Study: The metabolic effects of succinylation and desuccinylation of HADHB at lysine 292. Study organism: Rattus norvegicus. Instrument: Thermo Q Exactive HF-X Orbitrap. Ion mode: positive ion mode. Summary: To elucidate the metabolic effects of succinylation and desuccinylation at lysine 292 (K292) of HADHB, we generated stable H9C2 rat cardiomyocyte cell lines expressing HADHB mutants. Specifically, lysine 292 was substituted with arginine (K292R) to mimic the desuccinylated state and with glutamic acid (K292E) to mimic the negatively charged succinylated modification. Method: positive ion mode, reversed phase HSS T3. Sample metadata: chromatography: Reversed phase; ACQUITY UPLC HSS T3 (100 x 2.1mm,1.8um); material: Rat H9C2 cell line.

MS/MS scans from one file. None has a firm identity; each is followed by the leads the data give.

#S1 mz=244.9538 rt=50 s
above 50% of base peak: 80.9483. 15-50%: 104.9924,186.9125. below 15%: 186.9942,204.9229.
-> Reads as inorganic or metal-containing ion. Confidence 0.80.

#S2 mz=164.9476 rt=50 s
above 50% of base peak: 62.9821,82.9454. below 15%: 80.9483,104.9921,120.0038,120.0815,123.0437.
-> Reads as inorganic or metal-containing ion. Confidence 0.80.

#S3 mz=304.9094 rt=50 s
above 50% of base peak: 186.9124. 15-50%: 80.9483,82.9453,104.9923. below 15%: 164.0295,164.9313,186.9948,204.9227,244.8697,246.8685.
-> Reads as inorganic or metal-containing ion. Confidence 0.80.

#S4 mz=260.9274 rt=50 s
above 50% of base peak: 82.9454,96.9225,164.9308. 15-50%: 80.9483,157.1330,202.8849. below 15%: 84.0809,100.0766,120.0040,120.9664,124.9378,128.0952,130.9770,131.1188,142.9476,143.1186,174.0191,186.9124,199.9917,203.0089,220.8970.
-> Reads as inorganic or metal-containing ion. Confidence 0.65.

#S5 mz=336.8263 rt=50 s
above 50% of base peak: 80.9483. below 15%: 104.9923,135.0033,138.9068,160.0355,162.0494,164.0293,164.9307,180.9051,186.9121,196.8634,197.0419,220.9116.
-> Reads as inorganic or metal-containing ion. Confidence 0.80.

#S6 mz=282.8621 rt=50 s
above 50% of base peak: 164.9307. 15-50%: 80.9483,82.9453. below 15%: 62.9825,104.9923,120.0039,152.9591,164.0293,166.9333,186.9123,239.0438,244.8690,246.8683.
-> Reads as inorganic or metal-containing ion. Confidence 0.80.

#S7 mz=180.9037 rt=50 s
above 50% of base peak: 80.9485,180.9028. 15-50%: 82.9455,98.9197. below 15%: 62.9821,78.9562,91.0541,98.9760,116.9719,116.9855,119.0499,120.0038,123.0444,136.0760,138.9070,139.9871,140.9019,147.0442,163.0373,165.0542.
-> Reads as inorganic or metal-containing ion. Confidence 0.80.

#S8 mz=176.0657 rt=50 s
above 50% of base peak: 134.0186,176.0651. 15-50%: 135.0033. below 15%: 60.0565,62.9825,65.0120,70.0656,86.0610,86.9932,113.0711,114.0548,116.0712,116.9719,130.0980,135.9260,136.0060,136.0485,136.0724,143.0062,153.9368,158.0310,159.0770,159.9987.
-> Precursor loses C3H6 to 134.0186. No confident formula. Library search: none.

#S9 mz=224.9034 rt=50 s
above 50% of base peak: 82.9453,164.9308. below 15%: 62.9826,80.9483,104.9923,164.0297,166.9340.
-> Reads as inorganic or metal-containing ion. Confidence 0.65.

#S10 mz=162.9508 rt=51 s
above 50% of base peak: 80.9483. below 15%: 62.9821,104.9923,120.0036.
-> Reads as inorganic or metal-containing ion. Confidence 0.80.

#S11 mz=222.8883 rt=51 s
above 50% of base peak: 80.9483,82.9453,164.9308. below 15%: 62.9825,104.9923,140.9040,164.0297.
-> Reads as inorganic or metal-containing ion. Confidence 0.80.

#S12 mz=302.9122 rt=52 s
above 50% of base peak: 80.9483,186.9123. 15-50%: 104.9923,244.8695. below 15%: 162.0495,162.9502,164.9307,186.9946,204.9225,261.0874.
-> Reads as inorganic or metal-containing ion. Confidence 0.80.

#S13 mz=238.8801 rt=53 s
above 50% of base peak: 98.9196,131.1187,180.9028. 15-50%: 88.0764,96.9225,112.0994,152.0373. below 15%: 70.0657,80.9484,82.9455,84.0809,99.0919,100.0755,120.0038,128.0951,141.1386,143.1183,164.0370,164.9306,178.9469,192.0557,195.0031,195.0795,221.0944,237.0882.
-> No confident formula. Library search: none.

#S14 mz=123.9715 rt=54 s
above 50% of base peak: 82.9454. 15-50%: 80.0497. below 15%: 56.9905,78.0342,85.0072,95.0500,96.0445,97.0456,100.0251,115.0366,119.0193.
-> No confident formula. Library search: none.

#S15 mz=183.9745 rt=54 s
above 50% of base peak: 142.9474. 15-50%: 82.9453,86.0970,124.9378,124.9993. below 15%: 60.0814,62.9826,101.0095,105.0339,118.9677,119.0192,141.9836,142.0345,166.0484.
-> Reads as inorganic or metal-containing ion. Confidence 0.80.

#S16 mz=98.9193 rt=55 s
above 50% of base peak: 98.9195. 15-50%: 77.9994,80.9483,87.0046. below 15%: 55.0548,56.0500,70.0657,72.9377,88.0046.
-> No confident formula. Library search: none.

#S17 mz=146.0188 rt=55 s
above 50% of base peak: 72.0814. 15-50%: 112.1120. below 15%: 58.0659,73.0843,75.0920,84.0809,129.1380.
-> No confident formula. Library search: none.

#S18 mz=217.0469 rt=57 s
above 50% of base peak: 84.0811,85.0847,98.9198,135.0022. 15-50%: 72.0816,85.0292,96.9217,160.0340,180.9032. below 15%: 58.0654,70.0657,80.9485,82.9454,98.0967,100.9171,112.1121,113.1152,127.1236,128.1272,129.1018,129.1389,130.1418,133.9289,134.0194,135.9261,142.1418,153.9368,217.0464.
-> By mass alone: 84.0811 C5H10N+, 58.0654 C3H8N+. Commonly read as 84.0811 (lysine or pipecolate immonium), though other structures fit. No confident formula. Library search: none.

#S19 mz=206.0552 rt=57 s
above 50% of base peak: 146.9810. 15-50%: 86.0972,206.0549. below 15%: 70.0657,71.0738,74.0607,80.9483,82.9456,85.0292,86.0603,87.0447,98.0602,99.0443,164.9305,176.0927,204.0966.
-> The ion is C5H14NNaO4P+.
